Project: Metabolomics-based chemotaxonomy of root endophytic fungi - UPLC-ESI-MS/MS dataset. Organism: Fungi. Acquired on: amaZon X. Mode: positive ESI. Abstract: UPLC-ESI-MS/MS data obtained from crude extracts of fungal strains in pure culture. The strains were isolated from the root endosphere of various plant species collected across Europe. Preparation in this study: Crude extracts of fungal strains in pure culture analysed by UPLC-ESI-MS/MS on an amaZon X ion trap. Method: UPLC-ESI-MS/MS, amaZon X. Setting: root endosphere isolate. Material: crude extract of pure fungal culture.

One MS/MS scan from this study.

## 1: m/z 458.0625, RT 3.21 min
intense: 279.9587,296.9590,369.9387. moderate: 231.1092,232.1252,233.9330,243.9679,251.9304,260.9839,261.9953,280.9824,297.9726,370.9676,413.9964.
Likely inorganic or metal-containing ion. (p = 0.65)
